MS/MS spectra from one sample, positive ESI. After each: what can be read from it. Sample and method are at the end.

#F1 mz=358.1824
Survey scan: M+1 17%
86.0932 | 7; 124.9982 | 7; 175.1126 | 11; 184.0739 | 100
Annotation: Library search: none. Candidate ion formulas, none certain: C15H29NNaO7+ (74% of fragment height); C12H28N3O9+ (78% of fragment height). Retention 8.3 min.

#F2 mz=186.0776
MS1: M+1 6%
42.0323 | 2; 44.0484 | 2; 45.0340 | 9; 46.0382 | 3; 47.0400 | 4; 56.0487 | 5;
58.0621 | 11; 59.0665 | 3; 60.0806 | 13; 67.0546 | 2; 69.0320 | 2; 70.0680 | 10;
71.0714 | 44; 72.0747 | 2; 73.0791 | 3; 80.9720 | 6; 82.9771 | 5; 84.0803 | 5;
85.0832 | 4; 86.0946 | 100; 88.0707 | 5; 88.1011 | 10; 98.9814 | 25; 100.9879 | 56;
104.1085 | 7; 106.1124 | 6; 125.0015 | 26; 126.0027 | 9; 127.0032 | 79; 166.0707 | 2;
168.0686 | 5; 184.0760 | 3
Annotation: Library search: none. No formula scored well. Losses from the precursor: C3H9N to 127.0032, H3PO4 to 88.1011. Low-mass fragments fit 127.0032 C5H3O4+, 60.0806 C3H10N+, 56.0487 C3H6N+, 45.0340 C2H5O+. Retention 8.2 min.

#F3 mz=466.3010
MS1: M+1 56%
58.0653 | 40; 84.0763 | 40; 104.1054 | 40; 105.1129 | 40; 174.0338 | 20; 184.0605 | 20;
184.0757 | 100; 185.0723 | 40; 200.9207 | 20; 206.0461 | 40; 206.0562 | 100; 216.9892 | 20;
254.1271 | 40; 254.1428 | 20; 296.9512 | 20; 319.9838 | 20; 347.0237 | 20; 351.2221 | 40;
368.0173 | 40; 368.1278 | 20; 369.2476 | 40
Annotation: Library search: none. No formula scored well. Low-mass fragments fit 105.1129 C3H13N4+, 104.1054 C5H14NO+, 58.0653 C3H8N+. Retention 8.3 min.

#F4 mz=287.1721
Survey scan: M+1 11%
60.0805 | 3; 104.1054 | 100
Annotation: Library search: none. Candidate ion formulas, none certain: C12H23N4O4+ (74% of fragment height). Low-mass fragments fit 104.1054 C5H14NO+. Retention 8.3 min.

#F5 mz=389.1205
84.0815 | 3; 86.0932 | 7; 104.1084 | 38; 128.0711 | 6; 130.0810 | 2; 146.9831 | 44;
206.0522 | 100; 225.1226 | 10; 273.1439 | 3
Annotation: Best ion formula, uncertain: C10H28N2NaO8P2+. This ion alone may not settle the call. Retention 8.3 min.

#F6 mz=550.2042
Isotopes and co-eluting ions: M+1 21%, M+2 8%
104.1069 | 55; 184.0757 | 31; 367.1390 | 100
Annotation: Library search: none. Candidate ion formulas, none certain: C28H33NNaO9+ (95% of fragment height). Low-mass fragments fit 104.1069 C5H14NO+. Retention 8.3 min.

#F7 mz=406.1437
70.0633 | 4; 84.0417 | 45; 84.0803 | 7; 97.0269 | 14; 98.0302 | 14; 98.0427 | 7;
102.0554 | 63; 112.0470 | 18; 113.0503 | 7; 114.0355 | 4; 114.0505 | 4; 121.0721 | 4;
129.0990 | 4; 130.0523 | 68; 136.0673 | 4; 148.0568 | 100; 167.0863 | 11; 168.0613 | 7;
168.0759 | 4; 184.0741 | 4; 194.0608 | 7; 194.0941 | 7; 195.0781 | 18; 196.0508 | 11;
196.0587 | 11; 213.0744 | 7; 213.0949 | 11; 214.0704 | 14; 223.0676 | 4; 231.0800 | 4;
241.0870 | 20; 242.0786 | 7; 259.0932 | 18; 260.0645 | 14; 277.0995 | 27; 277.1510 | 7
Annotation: C15H24N3O10+; most likely C15H23N3O10 as [M+H]+. No structure assigned. A better scan would help confirm this. Estimated probability 0.79. Retention 8.1 min.
Structure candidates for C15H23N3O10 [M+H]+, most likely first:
- H-gamma-Glu-gamma-Glu-Glu-OH, NC(CCC(=O)NC(CCC(=O)NC(CCC(=O)O)C(=O)O)C(=O)O)C(=O)O (0.25)
- H-Glu-Glu-Glu-OH, NC(CCC(=O)O)C(=O)NC(CCC(=O)O)C(=O)NC(CCC(=O)O)C(=O)O (0.13)
- NC(CCC(=O)NC(CCC(=O)O)C(=O)NC(CCC(=O)O)C(=O)O)C(=O)O (0.07)
- not listed (0.55)
Peaks:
- 84.0803 = C5H10N+
- 102.0554 = C4H8NO2+
- 167.0863 = C13H11+
- 168.0613 = C3H10N3O5+
- 194.0608 = C13H8NO+
- 196.0508 = C11H6N3O+
- 196.0587 = C9H10NO4+
- 213.0744 = C10H13O5+ (C5H11N3O5 lost)
- 214.0704 = C9H12NO5+ (C6H12N2O5 lost)
- 259.0932 = C10H15N2O6+ (C5H9NO4 lost)
- 260.0645 = C12H10N3O4+ (C3H14O6 lost)

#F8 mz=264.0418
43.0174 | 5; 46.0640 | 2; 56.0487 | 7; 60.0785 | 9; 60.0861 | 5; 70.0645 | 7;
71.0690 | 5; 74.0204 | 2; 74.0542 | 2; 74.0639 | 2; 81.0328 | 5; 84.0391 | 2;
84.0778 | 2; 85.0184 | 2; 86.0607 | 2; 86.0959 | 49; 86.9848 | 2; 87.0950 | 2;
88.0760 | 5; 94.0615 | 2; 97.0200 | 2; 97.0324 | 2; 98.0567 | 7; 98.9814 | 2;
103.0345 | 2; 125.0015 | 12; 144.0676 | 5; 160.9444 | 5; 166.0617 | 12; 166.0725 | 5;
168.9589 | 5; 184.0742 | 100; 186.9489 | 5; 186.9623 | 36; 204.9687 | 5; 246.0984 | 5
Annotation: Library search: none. No formula scored well. Losses from the precursor: HPO3 to 184.0742. Low-mass fragments fit 56.0487 C3H6N+. Retention 8.2 min.

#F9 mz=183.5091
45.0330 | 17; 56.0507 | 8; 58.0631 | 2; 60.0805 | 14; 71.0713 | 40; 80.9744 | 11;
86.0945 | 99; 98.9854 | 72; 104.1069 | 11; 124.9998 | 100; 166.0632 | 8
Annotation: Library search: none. No formula scored well. The spectrum may be mixed. Retention 8.2 min.

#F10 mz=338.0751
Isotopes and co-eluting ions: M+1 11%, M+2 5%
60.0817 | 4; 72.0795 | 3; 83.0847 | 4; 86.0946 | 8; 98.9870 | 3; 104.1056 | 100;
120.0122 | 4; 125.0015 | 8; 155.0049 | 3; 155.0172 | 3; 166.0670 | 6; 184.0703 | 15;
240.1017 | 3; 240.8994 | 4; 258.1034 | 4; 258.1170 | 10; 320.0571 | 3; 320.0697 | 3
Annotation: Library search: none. No formula scored well. Losses from the precursor: SO3 to 258.1170. Low-mass fragments fit 104.1056 C5H14NO+. Retention 8.1 min.

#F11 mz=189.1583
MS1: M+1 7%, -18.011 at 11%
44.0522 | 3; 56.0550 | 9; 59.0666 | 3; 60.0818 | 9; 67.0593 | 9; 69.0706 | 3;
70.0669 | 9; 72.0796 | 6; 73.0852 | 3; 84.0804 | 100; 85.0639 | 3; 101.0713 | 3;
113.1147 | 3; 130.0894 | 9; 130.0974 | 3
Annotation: Composition C9H21N2O2+; not identified further. Likely class: Carboxylic acids and derivatives. A better scan would help confirm this. Estimated probability 0.97. Retention 8.2 min.
Peaks:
- 60.0818 = C3H10N+ (C6H11NO2 lost)
- 72.0796 = C4H10N+ (C5H11NO2 lost)
- 84.0804 = C5H10N+ (C4H11NO2 lost)

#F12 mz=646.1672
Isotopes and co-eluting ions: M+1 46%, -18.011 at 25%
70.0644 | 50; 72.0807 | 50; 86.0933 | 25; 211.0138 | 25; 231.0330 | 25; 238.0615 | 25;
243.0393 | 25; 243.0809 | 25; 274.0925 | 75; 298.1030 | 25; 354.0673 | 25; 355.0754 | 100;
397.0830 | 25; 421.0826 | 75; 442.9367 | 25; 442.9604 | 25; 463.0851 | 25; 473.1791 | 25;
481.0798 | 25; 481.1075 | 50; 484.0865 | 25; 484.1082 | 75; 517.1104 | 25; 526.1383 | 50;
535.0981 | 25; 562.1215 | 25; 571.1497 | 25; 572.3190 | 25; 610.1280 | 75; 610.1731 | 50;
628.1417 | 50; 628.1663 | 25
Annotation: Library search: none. No formula scored well. Low-mass fragments fit 72.0807 C4H10N+, 70.0644 C4H8N+. Retention 8.1 min.

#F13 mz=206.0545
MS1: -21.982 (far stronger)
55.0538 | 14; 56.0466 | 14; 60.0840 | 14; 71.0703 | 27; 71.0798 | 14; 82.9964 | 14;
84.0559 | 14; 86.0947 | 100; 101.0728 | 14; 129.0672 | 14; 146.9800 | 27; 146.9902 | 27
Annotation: Composition C5H14NNaO4P+; not identified further. This ion alone may not settle the call. Some main peaks are unassigned, so the spectrum may be mixed. Retention 8.2 min.

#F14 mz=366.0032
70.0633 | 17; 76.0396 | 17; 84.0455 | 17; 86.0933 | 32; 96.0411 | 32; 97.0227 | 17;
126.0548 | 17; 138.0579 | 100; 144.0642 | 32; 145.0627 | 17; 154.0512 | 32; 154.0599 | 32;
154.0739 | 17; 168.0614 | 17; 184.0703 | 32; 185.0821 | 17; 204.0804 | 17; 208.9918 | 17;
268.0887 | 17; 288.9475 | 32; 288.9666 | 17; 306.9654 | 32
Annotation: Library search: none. No formula scored well. Low-mass fragments fit 84.0455 C4H6NO+, 76.0396 C2H6NO2+. Retention 8.2 min.

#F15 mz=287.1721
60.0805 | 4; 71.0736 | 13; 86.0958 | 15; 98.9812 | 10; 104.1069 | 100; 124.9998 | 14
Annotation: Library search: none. No formula scored well. Low-mass fragments fit 104.1069 C5H14NO+, 86.0958 C5H12N+. Retention 8.2 min.

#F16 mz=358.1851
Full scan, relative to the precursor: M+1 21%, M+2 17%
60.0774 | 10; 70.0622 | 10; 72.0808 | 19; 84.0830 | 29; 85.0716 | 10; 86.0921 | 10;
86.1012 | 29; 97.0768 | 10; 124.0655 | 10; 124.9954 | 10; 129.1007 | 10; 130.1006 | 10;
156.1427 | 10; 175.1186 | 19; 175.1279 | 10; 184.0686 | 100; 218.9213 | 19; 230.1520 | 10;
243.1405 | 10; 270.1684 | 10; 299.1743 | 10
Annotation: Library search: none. No formula scored well. Low-mass fragments fit 97.0768 C5H9N2+, 72.0808 C4H10N+. Retention 8.2 min.

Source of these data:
Source: Homo sapiens
Acquired on: ABI Sciex 6600 TripleTOF
Genotype: wild type
Material: Cultured cells
Strain: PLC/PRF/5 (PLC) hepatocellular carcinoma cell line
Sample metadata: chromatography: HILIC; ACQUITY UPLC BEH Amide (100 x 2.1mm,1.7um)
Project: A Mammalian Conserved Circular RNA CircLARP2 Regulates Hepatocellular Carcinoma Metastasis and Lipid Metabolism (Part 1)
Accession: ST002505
